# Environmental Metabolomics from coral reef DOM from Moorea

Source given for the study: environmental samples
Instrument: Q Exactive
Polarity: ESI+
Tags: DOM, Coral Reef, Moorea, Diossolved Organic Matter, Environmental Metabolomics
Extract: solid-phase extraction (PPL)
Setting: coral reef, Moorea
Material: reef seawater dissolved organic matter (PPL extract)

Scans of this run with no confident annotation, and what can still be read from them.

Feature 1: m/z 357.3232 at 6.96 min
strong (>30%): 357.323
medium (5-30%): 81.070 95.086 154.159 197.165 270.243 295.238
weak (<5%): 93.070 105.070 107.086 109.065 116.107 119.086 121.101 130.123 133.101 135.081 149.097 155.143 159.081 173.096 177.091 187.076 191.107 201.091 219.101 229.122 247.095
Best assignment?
Low-mass fragments fit 154.159 C10H20N+, 95.086 C7H11+, 81.070 C6H9+. Ranked ion formulas (unconfirmed): C19H41N4O2+ (81% of fragment height). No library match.

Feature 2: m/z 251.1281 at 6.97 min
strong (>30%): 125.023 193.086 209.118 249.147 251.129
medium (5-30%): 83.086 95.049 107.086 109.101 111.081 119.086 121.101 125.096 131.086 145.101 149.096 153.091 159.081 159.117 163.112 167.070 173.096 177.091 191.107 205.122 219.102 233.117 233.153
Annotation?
Precursor loses H2O to 233.117, C2H2O to 209.118, CH2O2 to 205.122, C2H4O2 to 191.107. Peaks explained: 209.118 C12H17O3+, 193.086 C11H13O3+, 191.107 C12H15O2+, 125.023 C6H5O3+, 95.049 C6H7O+, 83.086 C6H11+. The ion is C14H19O4+. (p = 1.00)

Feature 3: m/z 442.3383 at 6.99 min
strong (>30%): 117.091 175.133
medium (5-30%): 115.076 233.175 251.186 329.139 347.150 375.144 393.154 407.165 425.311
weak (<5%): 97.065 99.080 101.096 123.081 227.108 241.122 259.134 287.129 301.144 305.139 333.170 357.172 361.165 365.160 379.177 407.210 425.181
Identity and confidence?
Precursor loses NH3 to 425.311. Assigned ions: 233.175 C12H25O4+, 175.133 C9H19O3+, 117.091 C6H13O2+. [M+NH4]+ of C21H44O8, probably PPG (7), CC(O)COC(C)COC(C)COC(C)COC(C)COC(C)COC(C)CO. (p = 0.72).
Ranked candidates for C21H44O8 [M+NH4]+: PPG (7), CC(O)COC(C)COC(C)COC(C)COC(C)COC(C)COC(C)CO (72%); CC(O)COCC(C)OCC(C)OCC(C)OCC(C)OCC(C)OCC(C)O (4%); other (24%)

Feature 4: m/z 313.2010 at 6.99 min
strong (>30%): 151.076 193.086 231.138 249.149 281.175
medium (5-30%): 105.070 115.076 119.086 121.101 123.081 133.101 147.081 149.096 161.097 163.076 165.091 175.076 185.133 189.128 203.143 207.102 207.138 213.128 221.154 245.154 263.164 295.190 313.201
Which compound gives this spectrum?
Precursor loses H2O to 295.190, CH4O to 281.175. C17H29O5+; most likely C17H28O5 as [M+H]+. No structure assigned. (p = 0.83).
Ranked candidates for C17H28O5 [M+H]+: Arteether, CCOC1OC2OC3(C)CCC4C(C)CCC(C1C)C24OO3 (11%); methyl 9-(2-methoxy-3,4-dimethyl-5-oxofuran-2-yl)nonanoate, COC(=O)CCCCCCCCC1(OC)OC(=O)C(C)=C1C (10%); other (79%)

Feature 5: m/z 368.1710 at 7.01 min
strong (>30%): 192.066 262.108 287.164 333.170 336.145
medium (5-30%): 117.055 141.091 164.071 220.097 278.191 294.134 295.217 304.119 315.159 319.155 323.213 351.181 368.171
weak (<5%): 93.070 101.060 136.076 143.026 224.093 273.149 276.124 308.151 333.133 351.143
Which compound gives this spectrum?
Precursor loses CH4O to 336.145. Ion formula probably C18H26NO7+. (p = 0.52)

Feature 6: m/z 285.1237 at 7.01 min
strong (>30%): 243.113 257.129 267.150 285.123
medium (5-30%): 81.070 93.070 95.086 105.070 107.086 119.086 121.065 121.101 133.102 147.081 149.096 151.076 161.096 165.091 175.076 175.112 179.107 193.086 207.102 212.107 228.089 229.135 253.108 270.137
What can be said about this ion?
Precursor loses CO to 257.129, C2H2O to 243.113. Low-mass fragments fit 119.086 C9H11+, 107.086 C8H11+, 105.070 C8H9+. No confident formula. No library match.

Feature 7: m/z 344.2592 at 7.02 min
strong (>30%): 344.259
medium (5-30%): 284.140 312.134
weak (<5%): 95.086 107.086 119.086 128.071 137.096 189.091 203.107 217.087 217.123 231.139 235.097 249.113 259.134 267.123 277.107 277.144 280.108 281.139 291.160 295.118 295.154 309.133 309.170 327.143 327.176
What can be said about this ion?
Ion formula probably C22H34NO2+. A better scan would help confirm this.

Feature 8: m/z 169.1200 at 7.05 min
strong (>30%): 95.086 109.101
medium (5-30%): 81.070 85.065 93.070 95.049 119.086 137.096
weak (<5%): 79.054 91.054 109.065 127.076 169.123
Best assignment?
Main product ions: 109.101 C8H13+, 95.086 C7H11+. C10H17O2+; most likely C10H16O2 as [M+H]+. No structure assigned. (p = 0.73)

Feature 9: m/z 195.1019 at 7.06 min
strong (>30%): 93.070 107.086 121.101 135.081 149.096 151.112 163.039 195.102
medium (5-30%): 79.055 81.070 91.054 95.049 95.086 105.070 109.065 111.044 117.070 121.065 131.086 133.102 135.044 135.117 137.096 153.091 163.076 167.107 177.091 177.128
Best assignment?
Precursor loses CO2 to 151.112, CH2O2 to 149.096, C2H4O2 to 135.081, C2H2O3 to 121.101. C11H15O3+; most likely C11H14O3 as [M+H]+. No structure assigned. (p = 0.90)

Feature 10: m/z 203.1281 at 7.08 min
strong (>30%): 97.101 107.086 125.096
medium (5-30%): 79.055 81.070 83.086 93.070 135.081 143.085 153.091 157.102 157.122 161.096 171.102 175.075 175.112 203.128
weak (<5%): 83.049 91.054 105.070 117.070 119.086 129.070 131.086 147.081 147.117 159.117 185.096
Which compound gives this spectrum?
Fragments: 153.091 C9H13O2+, 135.081 C9H11O+, 125.096 C8H13O+, 107.086 C8H11+, 97.101 C7H13+, 83.086 C6H11+. [M+H]+ of C10H18O4; a weak lead is COC(=O)CCCCCCCC(=O)O or something close to it. (p = 0.51).
Ranked candidates for C10H18O4 [M+H]+: COC(=O)CCCCCCCC(=O)O (39%); Sebacic acid, O=C(O)CCCCCCCCC(=O)O (9%); other (52%)

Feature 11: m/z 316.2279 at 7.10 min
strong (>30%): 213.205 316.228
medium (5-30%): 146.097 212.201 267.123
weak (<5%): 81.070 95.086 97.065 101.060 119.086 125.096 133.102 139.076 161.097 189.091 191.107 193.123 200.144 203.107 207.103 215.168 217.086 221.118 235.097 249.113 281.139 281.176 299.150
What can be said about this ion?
Low-mass fragments fit 146.097 C10H12N+, 125.096 C8H13O+, 101.060 C5H9O2+. No confident formula. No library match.

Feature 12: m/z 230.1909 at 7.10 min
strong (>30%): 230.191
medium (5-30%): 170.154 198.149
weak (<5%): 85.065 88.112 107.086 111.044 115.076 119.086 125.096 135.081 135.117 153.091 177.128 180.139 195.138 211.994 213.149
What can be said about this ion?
Low-mass fragments fit 107.086 C8H11+. No confident formula. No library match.

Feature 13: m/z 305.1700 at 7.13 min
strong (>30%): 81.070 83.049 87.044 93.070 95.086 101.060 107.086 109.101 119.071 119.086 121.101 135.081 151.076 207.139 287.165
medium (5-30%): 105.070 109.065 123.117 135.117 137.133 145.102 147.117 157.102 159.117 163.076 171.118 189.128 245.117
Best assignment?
Low-mass fragments fit 101.060 C5H9O2+, 95.086 C7H11+, 81.070 C6H9+. No confident formula. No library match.

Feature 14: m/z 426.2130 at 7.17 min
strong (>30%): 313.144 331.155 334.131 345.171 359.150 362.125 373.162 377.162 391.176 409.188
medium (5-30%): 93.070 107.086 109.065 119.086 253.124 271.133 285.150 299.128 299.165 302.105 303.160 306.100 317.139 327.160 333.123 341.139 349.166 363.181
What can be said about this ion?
Precursor loses H2O + NH3 to 391.176. C21H32NO8+; most likely C21H28O8 as [M+NH4]+. No structure assigned. (p = 0.93)

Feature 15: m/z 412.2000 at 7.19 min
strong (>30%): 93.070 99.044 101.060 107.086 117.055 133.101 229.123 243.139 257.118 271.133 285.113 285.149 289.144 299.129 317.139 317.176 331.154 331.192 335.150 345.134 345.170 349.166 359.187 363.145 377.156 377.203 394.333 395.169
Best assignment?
Reads as metal adduct ion. (p = 0.56)

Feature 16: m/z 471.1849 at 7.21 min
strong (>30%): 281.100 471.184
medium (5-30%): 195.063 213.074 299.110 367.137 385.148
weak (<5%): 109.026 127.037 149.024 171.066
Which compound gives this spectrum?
Fragment formulas: 367.137 C16H24NaO8+, 299.110 C12H20NaO7+, 281.100 C12H18NaO6+, 195.063 C8H12NaO4+. [M+Na]+ of C20H32O11, probably CC(O)CC(=O)OC(C)CC(=O)OC(C)CC(=O)OC(C)CC(=O)OC(C)CC(=O)O. Likely class: Carboxylic acids and derivatives. (p = 0.78).
Ranked candidates for C20H32O11 [M+Na]+: CC(O)CC(=O)OC(C)CC(=O)OC(C)CC(=O)OC(C)CC(=O)OC(C)CC(=O)O (78%); other (22%)

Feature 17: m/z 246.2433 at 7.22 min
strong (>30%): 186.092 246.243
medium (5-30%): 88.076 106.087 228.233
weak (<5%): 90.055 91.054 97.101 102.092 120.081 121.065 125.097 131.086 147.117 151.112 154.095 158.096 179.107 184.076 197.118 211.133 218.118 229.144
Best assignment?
Precursor loses H2O to 228.233. The ion is C14H32NO2+.

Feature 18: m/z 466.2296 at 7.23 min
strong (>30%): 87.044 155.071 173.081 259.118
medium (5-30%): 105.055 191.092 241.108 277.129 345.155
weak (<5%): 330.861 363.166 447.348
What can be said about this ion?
[M+NH4]+ of C20H32O11, probably CC(O)CC(=O)OC(C)CC(=O)OC(C)CC(=O)OC(C)CC(=O)OC(C)CC(=O)O. (p = 0.74).
Ranked candidates for C20H32O11 [M+NH4]+: CC(O)CC(=O)OC(C)CC(=O)OC(C)CC(=O)OC(C)CC(=O)OC(C)CC(=O)O (74%); other (26%)

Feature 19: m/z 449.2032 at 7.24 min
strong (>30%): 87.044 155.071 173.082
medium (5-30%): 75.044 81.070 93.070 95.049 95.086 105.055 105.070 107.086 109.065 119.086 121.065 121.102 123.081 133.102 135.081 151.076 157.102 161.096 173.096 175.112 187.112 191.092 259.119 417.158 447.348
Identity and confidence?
[M+H]+ of C20H32O11; a weak lead is CC(O)CC(=O)OC(C)CC(=O)OC(C)CC(=O)OC(C)CC(=O)OC(C)CC(=O)O or something close to it. Likely class: Carboxylic acids and derivatives. (p = 0.51).
Ranked candidates for C20H32O11 [M+H]+: CC(O)CC(=O)OC(C)CC(=O)OC(C)CC(=O)OC(C)CC(=O)OC(C)CC(=O)O (31%); other (69%)
